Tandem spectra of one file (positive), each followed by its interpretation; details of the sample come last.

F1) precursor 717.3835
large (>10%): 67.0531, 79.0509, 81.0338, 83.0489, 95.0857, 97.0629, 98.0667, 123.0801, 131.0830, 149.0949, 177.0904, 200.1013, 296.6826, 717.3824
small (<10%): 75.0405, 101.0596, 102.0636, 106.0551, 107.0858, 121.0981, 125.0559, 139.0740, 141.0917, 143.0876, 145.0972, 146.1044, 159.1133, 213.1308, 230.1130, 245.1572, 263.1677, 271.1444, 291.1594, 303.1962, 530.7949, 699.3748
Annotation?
Not annotated. Retention time: 10.1 min.

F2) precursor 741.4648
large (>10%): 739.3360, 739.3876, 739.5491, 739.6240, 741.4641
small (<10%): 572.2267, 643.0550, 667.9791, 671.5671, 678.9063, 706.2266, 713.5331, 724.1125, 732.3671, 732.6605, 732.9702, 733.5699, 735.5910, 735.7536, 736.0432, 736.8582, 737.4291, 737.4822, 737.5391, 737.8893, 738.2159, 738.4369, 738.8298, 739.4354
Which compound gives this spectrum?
Best ion formula, uncertain: C32H70NO17+. What was isolated is the M+1 isotope of that ion. Retention time: 10.1 min.

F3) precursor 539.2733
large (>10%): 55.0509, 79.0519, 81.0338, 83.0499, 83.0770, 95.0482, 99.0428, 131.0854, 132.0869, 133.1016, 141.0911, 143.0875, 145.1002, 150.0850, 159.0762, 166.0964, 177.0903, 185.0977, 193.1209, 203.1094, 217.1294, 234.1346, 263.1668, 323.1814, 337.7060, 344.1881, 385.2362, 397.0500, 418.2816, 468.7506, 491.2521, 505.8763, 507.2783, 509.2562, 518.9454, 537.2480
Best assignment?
Unassigned. Retention time: 10.3 min.

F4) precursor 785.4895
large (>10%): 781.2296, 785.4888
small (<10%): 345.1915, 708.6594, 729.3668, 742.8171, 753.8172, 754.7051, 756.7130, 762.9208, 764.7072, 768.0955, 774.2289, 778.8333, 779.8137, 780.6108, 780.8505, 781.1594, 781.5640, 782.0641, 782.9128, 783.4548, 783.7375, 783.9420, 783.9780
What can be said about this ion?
Best ion formula, uncertain: C34H74NO18+. What was isolated is the M+1 isotope of that ion. Retention time: 10.3 min.

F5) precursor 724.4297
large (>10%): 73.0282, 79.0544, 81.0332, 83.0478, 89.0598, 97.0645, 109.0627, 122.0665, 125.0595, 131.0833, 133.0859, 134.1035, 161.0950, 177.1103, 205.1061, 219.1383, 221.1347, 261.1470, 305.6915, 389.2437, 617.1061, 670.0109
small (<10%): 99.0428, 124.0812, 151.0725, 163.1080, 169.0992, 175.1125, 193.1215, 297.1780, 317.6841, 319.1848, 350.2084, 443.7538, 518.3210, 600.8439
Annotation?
[M+NH4]+ of C31H62O17, probably O=C(O)CCOCCOCCOCCOCCOCCOCCOCCOCCOCCOCCOCCOCCOCCOCCO. Retention time: 10.4 min.
Assigned peaks: 389.2437 C27H33O2+; 350.2084 C23H28NO2+; 261.1470 C16H21O3+; 205.1061 C9H17O5+; 193.1215 C12H17O2+; 177.1103 C8H17O4+ (piece *CCOCCOCCOCCO); 161.0950 C11H13O+; 133.0859 C6H13O3+ (piece *CCOCCOCCO); 125.0595 C7H9O2+; 99.0428 C5H7O2+; 97.0645 C6H9O+; 89.0598 C4H9O2+ (piece *CCOCCO); 83.0478 C5H7O+; 81.0332 C5H5O+; 79.0544 C6H7+; 73.0282 C3H5O2+
Structure candidates for C31H62O17 [M+NH4]+, most likely first: O=C(O)CCOCCOCCOCCOCCOCCOCCOCCOCCOCCOCCOCCOCCOCCOCCO (0.71); not listed (0.29)

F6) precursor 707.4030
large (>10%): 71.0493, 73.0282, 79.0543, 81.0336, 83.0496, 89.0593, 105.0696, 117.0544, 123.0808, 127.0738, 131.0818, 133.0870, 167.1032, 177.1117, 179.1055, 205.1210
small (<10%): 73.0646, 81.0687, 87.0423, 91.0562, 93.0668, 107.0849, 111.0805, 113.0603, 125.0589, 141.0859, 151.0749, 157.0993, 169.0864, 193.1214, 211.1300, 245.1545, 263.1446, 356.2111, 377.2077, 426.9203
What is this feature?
Ion C31H63O17+, likely [M+H]+ of C31H62O17; structure open. Likely class: Carboxylic acids and derivatives. Retention time: 10.4 min.
Assigned peaks: 377.2077 C25H29O3+; 205.1210 C13H17O2+; 193.1214 C12H17O2+; 179.1055 C11H15O2+; 177.1117 C8H17O4+; 151.0749 C9H11O2+; 127.0738 C7H11O2+; 125.0589 C7H9O2+; 123.0808 C8H11O+; 117.0544 C5H9O3+; 111.0805 C7H11O+; 107.0849 C8H11+; 105.0696 C8H9+; 89.0593 C4H9O2+; 83.0496 C5H7O+; 81.0687 C6H9+; 81.0336 C5H5O+; 79.0543 C6H7+; 73.0646 C4H9O+; 73.0282 C3H5O2+; 71.0493 C4H7O+
Structure candidates for C31H62O17 [M+H]+, most likely first: O=C(O)CCOCCOCCOCCOCCOCCOCCOCCOCCOCCOCCOCCOCCOCCOCCO (0.43); COC(=O)COCCOCCOCCOCCOCCOCCOCCOCCOCCOCCOCCOCCOCCOCCO (0.04); not listed (0.53)

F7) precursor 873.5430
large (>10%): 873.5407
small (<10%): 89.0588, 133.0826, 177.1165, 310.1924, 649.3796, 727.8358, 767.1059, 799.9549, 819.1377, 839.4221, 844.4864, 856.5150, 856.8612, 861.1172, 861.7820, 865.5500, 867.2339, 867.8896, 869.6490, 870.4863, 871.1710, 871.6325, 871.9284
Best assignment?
Losses from the precursor: NH3 to 856.5150. Retention time: 10.6 min.

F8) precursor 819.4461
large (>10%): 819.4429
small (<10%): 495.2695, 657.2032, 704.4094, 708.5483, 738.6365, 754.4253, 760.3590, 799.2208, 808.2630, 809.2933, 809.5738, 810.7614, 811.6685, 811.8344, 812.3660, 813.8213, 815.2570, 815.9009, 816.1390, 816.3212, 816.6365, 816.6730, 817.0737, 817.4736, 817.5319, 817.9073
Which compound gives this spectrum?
Best ion formula, uncertain: C42H68NaO14+. Retention time: 10.7 min.

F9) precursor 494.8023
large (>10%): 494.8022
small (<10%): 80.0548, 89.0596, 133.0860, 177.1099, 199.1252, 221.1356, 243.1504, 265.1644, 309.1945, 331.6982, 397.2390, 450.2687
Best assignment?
Unknown. Retention time: 11.1 min.

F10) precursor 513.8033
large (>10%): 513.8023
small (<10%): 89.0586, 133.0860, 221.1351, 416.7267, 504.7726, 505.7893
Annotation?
No annotation. Retention time: 11.1 min.

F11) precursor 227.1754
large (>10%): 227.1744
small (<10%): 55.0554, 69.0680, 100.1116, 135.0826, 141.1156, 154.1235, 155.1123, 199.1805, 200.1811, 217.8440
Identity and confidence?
Losses from the precursor: CO to 199.1805. Retention time: 11.1 min.

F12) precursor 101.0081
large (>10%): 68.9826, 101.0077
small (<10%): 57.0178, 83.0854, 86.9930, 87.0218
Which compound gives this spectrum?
Losses from the precursor: CH4O to 68.9826. Retention time: 11.1 min.

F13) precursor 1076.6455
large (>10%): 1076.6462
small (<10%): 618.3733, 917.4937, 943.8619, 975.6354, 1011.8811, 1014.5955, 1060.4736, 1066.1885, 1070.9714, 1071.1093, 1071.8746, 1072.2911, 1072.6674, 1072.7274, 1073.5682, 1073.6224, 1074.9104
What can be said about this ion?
Best ion formula, uncertain: C48H99O25+. What was isolated is the M+1 isotope of that ion. Retention time: 11.4 min.

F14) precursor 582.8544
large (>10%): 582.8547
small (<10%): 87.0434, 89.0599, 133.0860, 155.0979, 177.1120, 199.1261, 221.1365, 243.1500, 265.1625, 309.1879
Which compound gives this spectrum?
Unknown. Retention time: 11.5 min.

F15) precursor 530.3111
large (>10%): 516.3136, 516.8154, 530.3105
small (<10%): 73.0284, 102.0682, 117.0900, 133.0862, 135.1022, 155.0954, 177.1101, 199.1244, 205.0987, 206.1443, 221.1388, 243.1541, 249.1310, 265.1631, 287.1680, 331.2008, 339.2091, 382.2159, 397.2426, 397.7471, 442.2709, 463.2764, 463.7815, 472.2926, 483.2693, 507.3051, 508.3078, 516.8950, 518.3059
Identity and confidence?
No confident match or formula. Retention time: 11.6 min.

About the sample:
Species: Mus musculus
MS platform: 6545 Q-TOF LC/MS
Latitude and longitude as deposited: 40.00 N, 83.02 W
Extract: chloroform-methanol-water (1:3:1)
Treatment: ARDS, engineered EVs (IL10)
Material: bronchoalveolar lavage fluid
Health: ARDS
Project: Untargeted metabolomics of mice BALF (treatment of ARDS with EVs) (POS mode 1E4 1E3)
